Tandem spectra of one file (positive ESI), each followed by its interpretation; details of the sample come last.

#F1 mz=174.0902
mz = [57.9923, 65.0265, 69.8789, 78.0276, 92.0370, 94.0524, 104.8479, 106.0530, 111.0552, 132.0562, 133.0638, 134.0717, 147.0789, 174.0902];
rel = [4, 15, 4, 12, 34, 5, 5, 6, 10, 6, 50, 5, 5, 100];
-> Neutral losses: HCN to 147.0789. By mass alone: 134.0717 C7H8N3+, 132.0562 C7H6N3+. Retention time: 8.3 min.

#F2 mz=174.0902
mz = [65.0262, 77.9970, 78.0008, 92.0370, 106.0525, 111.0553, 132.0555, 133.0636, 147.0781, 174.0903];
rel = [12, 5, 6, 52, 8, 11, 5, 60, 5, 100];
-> By mass alone: 132.0555 C7H6N3+. Retention time: 8.8 min.

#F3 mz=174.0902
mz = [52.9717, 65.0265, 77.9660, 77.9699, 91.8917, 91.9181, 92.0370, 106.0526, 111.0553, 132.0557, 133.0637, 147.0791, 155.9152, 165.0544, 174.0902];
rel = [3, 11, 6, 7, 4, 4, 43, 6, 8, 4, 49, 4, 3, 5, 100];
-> By mass alone: 132.0557 C7H6N3+. Retention time: 9.3 min.

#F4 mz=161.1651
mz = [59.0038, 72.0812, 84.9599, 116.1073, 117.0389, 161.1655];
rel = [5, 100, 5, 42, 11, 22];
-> Ion C8H21N2O+, likely [M+H]+ of C8H20N2O; structure open. Class: Organonitrogen compounds. Estimated probability 0.78. Retention time: 10.3 min.
Chance of each structure for C8H20N2O [M+H]+: 2-[2-(dimethylamino)ethoxy]-N,N-dimethylethanamine, CN(C)CCOCCN(C)C: 30%; other: 70%

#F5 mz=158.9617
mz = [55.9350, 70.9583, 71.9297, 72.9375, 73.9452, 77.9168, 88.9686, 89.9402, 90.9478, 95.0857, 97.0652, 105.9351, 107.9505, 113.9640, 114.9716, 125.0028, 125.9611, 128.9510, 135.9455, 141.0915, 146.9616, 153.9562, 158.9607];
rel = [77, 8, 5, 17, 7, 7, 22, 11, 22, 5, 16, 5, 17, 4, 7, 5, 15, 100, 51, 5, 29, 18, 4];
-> Reads as inorganic or metal-containing ion. Estimated probability 0.80. Retention time: 10.5 min.

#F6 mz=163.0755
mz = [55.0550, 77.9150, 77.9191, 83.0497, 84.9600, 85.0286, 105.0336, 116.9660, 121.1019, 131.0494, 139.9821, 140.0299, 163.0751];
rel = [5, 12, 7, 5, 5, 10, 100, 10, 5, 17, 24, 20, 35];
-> Ion C10H11O2+, likely [M+H]+ of C10H10O2; structure open. Estimated probability 0.88. Retention time: 10.6 min.
Chance of each structure for C10H10O2 [M+H]+: Benzoylacetone, CC(=O)CC(=O)c1ccccc1: 61%; other: 39%

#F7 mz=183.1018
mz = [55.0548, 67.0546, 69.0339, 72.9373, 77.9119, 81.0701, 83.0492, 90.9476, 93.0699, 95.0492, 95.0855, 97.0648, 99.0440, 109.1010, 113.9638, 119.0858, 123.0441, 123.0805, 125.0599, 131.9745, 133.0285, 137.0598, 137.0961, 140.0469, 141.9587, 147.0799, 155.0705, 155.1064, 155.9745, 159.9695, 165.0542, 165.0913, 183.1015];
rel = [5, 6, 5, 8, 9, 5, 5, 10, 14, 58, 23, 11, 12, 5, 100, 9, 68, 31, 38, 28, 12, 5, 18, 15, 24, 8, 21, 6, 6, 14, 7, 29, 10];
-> Ion C10H15O3+, likely [M+H]+ of C10H14O3; structure open. Estimated probability 0.81. Retention time: 10.7 min.

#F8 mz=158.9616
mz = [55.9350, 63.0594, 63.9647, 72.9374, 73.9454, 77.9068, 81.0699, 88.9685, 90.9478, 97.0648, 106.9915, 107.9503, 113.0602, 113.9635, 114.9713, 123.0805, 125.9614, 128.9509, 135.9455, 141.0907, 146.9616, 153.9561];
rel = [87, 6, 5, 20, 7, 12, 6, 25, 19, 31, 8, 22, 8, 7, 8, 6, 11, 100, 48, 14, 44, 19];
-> Reads as inorganic or metal-containing ion. Estimated probability 0.80. Retention time: 10.8 min.

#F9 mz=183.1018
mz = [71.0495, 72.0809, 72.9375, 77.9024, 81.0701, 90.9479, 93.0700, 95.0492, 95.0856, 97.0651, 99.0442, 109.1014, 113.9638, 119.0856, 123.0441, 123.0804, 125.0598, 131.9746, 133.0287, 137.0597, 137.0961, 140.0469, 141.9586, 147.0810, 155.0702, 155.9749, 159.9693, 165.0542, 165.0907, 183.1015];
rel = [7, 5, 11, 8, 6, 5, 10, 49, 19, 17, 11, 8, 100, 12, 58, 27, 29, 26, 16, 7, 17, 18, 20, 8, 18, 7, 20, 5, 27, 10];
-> Ion C10H15O3+, likely [M+H]+ of C10H14O3; structure open. Estimated probability 0.81. Retention time: 11.0 min.

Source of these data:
Species: Homo sapiens
Acquired on: Q Exactive
Sample: material: skin swab
Data set: Pharm vs Control Skin study
Tags: Skin, Metabolomics, Drugs
Accession: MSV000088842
